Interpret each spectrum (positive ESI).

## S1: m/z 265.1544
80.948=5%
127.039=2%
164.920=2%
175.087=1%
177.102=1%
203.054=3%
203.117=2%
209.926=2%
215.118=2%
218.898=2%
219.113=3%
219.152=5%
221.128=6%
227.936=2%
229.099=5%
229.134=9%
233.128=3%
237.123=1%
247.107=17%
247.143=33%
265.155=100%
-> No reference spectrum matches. No formula scored well. tR 0.7 min.

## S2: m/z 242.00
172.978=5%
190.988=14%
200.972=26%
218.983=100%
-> Reads as inorganic or metal-containing ion. (p = 0.80). tR 0.6 min.

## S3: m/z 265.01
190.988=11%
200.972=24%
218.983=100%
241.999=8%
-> Reads as inorganic or metal-containing ion. (p = 0.80). tR 0.6 min.

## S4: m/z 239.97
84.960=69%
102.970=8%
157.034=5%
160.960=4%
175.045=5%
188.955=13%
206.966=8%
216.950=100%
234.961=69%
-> Reads as inorganic or metal-containing ion. (p = 0.80). tR 0.6 min.

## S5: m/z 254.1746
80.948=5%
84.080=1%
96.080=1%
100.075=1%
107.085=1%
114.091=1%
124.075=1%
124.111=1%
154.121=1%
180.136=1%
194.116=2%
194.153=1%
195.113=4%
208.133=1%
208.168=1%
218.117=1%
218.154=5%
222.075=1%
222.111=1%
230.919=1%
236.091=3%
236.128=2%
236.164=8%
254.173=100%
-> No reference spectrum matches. No formula scored well. Small ions: 124.111 C8H14N+, 100.075 C5H10NO+, 96.080 C6H10N+, 84.080 C5H10N+. tR 0.7 min.

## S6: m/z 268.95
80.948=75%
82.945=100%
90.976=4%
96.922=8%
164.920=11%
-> Reads as inorganic or metal-containing ion. (p = 0.80). tR 0.6 min.

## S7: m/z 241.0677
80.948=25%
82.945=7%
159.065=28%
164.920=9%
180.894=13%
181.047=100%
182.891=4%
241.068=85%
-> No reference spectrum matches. No formula scored well. tR 0.6 min.

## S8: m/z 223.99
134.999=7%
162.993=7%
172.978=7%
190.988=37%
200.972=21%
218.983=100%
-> Reads as metal adduct ion. (p = 0.58). tR 0.6 min.

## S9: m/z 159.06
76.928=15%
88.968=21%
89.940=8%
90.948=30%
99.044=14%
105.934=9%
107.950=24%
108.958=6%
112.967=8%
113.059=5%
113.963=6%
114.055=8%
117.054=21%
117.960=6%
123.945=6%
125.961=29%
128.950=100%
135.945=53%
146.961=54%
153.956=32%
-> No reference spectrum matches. No formula scored well. tR 0.5 min.

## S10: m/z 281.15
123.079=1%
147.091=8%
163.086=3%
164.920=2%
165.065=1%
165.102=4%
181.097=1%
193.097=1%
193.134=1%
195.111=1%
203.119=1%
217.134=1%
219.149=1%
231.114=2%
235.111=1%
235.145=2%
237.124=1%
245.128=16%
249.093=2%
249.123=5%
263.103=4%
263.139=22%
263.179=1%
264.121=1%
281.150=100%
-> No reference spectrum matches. No formula scored well. Small ions: 165.102 C9H13N2O+, 147.091 C9H11N2+. tR 0.7 min.

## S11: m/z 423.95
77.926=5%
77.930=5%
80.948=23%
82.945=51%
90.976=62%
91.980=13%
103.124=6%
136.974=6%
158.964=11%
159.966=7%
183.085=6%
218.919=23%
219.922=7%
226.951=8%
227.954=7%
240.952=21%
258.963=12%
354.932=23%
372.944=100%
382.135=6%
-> Reads as inorganic or metal-containing ion. (p = 0.80). tR 0.6 min.

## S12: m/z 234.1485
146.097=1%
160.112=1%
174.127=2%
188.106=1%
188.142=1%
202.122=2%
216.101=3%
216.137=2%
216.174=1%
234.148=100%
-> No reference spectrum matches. No formula scored well. Small ions: 174.127 C12H16N+, 160.112 C11H14N+, 146.097 C10H12N+. tR 0.7 min.

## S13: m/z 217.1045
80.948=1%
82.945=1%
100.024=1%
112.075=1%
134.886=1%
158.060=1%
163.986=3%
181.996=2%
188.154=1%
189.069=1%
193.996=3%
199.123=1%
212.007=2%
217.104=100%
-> Reads as inorganic or metal-containing ion. This scan alone may not settle the call. (p = 0.78). tR 0.7 min.

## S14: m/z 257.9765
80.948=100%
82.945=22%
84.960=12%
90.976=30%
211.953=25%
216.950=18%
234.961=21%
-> Reads as inorganic or metal-containing ion. (p = 0.80). tR 0.6 min.

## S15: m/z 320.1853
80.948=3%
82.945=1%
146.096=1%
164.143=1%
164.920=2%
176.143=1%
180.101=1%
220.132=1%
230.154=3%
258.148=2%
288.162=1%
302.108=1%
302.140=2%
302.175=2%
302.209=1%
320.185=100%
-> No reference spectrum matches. No formula scored well. Small ions: 164.143 C11H18N+, 146.096 C10H12N+. tR 0.7 min.

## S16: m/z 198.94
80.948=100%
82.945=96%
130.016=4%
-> Reads as inorganic or metal-containing ion. (p = 0.80). tR 0.6 min.

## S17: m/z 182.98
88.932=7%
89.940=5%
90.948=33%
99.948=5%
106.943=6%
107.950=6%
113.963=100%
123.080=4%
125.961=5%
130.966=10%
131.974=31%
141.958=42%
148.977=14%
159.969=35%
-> Reads as inorganic or metal-containing ion. (p = 0.80). tR 0.5 min.

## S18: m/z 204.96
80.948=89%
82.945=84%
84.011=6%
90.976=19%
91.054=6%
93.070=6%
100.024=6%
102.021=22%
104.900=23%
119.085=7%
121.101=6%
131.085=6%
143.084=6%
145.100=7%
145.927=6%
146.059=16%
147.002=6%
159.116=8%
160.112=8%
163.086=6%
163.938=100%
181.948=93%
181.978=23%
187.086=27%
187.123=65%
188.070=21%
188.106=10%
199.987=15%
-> Reads as inorganic or metal-containing ion. (p = 0.80). tR 0.6 min.

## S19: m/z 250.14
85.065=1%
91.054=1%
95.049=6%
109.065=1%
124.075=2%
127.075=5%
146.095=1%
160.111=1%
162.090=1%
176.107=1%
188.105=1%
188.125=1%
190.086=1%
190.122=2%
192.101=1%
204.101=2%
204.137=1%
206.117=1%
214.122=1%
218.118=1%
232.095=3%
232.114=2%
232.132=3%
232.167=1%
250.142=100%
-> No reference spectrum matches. No formula scored well. Small ions: 127.075 C7H11O2+, 124.075 C7H10NO+, 109.065 C7H9O+, 95.049 C6H7O+, 85.065 C5H9O+. tR 0.6 min.
